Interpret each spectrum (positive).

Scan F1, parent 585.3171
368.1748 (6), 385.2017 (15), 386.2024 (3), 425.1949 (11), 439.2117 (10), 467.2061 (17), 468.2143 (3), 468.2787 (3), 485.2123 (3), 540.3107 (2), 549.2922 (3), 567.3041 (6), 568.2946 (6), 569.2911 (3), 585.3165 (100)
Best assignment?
Mass differences fit NH3 to 568.2946. Ranked ion formulas (unconfirmed): C32H45N2O8+ (score 0.33, explains 95%); C27H45N4O10+ (score 0.09, explains 100%). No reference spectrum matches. RT = 130 s

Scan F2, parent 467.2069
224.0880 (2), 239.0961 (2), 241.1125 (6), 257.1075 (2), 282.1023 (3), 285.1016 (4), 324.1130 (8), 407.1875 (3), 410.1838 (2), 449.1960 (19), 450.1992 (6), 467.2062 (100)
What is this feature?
Mass differences fit H2O to 449.1960, C2H4O2 to 407.1875. Ranked ion formulas (unconfirmed): C19H35N2O9S+ (score 0.08, explains 100%). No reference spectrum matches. RT = 152 s

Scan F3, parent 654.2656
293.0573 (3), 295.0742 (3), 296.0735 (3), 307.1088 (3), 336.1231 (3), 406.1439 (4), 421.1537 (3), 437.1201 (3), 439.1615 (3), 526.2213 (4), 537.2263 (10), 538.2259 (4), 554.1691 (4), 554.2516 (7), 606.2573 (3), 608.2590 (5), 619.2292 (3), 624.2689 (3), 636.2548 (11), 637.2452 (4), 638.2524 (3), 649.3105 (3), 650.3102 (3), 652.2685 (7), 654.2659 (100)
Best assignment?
Mass differences fit NH3 to 637.2452, H2O to 636.2548, H2O + NH3 to 619.2292. No formula scored well. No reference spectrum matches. RT = 218 s

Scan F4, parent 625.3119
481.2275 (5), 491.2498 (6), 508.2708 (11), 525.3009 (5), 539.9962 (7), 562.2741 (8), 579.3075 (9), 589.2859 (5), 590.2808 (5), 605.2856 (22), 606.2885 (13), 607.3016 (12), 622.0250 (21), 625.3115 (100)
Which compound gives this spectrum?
Mass differences fit H2O to 607.3016, H2O + NH3 to 590.2808, CH2O2 to 579.3075. No formula scored well. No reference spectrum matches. RT = 238 s

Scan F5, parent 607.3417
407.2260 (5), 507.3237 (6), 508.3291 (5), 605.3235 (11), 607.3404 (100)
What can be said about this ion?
C27H48N6NaO8+; most likely C27H48N6O8 as [M+Na]+. No structure assigned. Class: Macrolactams. This scan alone may not settle the call. Confidence 0.88. RT = 328 s.
Possible structures for C27H48N6O8 [M+Na]+ (probability): dehydroxynocardamine, O=C1CCC(O)=NCCCCCN=C(O)CCC(O)=NCCCCCN(O)C(=O)CCC(O)=NCCCCCN1O: 28% | not listed: 72%

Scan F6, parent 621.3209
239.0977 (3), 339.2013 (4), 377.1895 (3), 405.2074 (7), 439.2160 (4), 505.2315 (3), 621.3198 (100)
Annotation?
C27H46N6NaO9+; most likely C27H46N6O9 as [M+Na]+. No structure assigned. This scan alone may not settle the call. Confidence 0.76. RT = 342 s.
Possible structures for C27H46N6O9 [M+Na]+ (probability): O=C1C=CC(=O)N(O)CCCCCNC(=O)CCC(=O)N(O)CCCCCNC(=O)CCC(=O)N(O)CCCCCN1 (in silico): 13% | not listed: 87%
Peak assignments: 239.0977 C6H15N4O6+ | 621.3198 C27H46N6NaO9+ precursor

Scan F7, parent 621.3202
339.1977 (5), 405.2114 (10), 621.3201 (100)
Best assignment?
C27H46N6NaO9+; most likely C27H46N6O9 as [M+Na]+. No structure assigned. This scan alone may not settle the call. Confidence 0.76. RT = 344 s.
Possible structures for C27H46N6O9 [M+Na]+ (probability): O=C1C=CC(=O)N(O)CCCCCNC(=O)CCC(=O)N(O)CCCCCNC(=O)CCC(=O)N(O)CCCCCN1 (in silico): 13% | not listed: 87%

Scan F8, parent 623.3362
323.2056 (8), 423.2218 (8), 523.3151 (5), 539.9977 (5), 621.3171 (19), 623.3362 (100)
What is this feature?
C27H48N6NaO9+; most likely C27H48N6O9 as [M+Na]+. No structure assigned. RT = 348 s

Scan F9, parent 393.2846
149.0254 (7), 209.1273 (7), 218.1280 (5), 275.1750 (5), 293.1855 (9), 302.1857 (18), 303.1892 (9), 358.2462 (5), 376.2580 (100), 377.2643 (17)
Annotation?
Tentatively CC(C)(C)C(=O)Nc1cc(NC(=O)C(C)(C)C)cc(NC(=O)C(C)(C)C)c1 (C21H33N3O3, [M+NH4]+). Confidence 0.66. RT = 528 s.
Possible structures for C21H33N3O3 [M+NH4]+ (probability): CC(C)(C)C(=O)Nc1cc(NC(=O)C(C)(C)C)cc(NC(=O)C(C)(C)C)c1: 66% | N-[3,5-bis(2-methylbutanoylamino)phenyl]-2-methylbutanamide, CCC(C)C(=O)Nc1cc(NC(=O)C(C)CC)cc(NC(=O)C(C)CC)c1: 5% | not listed: 29%
Peak assignments: 149.0254 C8H5O3+ | 209.1273 C11H17N2O2+ | 218.1280 C12H16N3O+ | 275.1750 C16H23N2O2+ | 293.1855 C16H25N2O3+ | 358.2462 C21H32N3O2+ (loss of H2O + NH3) | 376.2580 C21H34N3O3+ (loss of NH3)

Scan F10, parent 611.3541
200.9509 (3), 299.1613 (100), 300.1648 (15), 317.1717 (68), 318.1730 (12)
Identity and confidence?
Ranked ion formulas (unconfirmed): C29H56O11P+ (score 0.10, explains 100%). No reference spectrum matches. RT = 555 s

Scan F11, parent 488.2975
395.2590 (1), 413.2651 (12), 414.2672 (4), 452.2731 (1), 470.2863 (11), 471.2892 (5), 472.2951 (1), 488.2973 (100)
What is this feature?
[M+Na]+ of C26H43NO6; probably glycocholic acid, CC(CCC(=O)NCC(=O)O)C1CCC2C3C(O)CC4CC(O)CCC4(C)C3CC(O)C12C or a near isomer. Confidence 0.81. RT = 596 s.
Possible structures for C26H43NO6 [M+Na]+ (probability): glycocholic acid, CC(CCC(=O)NCC(=O)O)C1CCC2C3C(O)CC4CC(O)CCC4(C)C3CC(O)C12C: 39% | CC(CCC(=O)NCC(=O)O)C1CCC2C3CC(O)C4CC(O)CCC4(C)C3CC(O)C12C: 11% | CC(CCC(=O)NCC(=O)O)C1CCC2C3(O)CCC4CC(O)CCC4(C)C3CC(O)C12C: 5% | not listed: 45%
Peak assignments: 413.2651 C24H38NaO4+ (loss of C2H5NO2) | 470.2863 C26H41NNaO5+ (loss of H2O) | 488.2973 C26H43NNaO6+ precursor

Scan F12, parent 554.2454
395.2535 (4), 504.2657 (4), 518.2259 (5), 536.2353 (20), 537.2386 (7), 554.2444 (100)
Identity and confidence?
Mass differences fit H2O to 536.2353, 2 H2O to 518.2259. No formula scored well. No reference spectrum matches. RT = 599 s

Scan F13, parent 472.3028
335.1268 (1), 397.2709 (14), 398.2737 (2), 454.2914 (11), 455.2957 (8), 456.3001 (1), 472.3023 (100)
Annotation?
Tentatively glycodeoxycholic acid, CC(CCC(=O)NCC(=O)O)C1CCC2C3CCC4CC(O)CCC4(C)C3CC(O)C12C (C26H43NO5, [M+Na]+). Confidence 0.68. RT = 647 s.
Possible structures for C26H43NO5 [M+Na]+ (probability): glycodeoxycholic acid, CC(CCC(=O)NCC(=O)O)C1CCC2C3CCC4CC(O)CCC4(C)C3CC(O)C12C: 68% | Glycoursodeoxycholic acid, CC(CCC(=O)NCC(=O)O)C1CCC2C3C(O)CC4CC(O)CCC4(C)C3CCC12C: 4% | Glycohyodeoxycholic acid, CC(CCC(=O)NCC(=O)O)C1CCC2C3CC(O)C4CC(O)CCC4(C)C3CCC12C: 4% | not listed: 24%
Peak assignments: 397.2709 C24H38NaO3+ (loss of C2H5NO2) | 454.2914 C26H41NNaO4+ (loss of H2O) | 472.3023 C26H43NNaO5+ precursor

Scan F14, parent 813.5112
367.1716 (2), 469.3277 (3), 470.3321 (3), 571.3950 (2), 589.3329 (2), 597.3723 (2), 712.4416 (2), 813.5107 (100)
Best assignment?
Tentatively oligomycin A, CCC1C=CC=CCC(C)C(O)C(C)(O)C(=O)C(C)C(O)C(C)C(=O)C(C)C(O)C(C)C=CC(=O)OC2C(C)C(CC1)OC1(CCC(C)C(CC(C)O)O1)C2C (C45H74O11, [M+Na]+). Confidence 0.62. RT = 708 s.
Possible structures for C45H74O11 [M+Na]+ (probability): oligomycin A, CCC1C=CC=CCC(C)C(O)C(C)(O)C(=O)C(C)C(O)C(C)C(=O)C(C)C(O)C(C)C=CC(=O)OC2C(C)C(CC1)OC1(CCC(C)C(CC(C)O)O1)C2C: 62% | CCC1C=CC=CCC(C)C(O)C(C)(O)C(=O)C(C)C(O)C(C)C(=O)C(C)C(O)C(C)C=CC(=O)OC2C(C)C(CC1)OC1(CCCC(CC(C)O)O1)C2CC: 5% | CCC1C2CCC(C)C=CC=CCC(C)C(O)C(C)(O)C(=O)C(C)C(O)C(C)C(=O)C(C)C(O)C(C)C=CC(=O)OC1C(C)C1(CCC(C)C(CC(C)O)O1)O2: 5% | CCC1C=CC=CCC(C)C(O)C(C)C(=O)C(C)C(O)C(C)C(=O)C(C)C(O)C(CO)C=CC(=O)OC2C(C)C(CC1)OC1(CCC(C)C(CC(C)O)O1)C2C (in silico): 4% | not listed: 24%

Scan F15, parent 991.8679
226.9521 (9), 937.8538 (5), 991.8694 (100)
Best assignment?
Reads as siloxane background ion. This scan alone may not settle the call. Confidence 0.93. RT = 858 s

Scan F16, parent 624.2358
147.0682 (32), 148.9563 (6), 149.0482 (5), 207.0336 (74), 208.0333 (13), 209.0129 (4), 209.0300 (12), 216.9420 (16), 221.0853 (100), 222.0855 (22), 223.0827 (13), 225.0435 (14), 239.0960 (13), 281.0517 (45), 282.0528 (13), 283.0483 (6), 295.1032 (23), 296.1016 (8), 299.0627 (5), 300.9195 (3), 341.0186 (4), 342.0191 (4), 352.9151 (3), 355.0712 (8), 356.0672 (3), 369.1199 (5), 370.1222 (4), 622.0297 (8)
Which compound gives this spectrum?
Reads as siloxane background ion. Confidence 0.95. RT = 920 s

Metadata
Sample origin: Streptomyces
Acquired on: Bruker maXis ESI Quadrupole TOF
Sample: material: agar culture extract; extract: methanol, solid phase extraction; medium: YPM agar
Keywords: Streptomyces, Insect-associated
Accession: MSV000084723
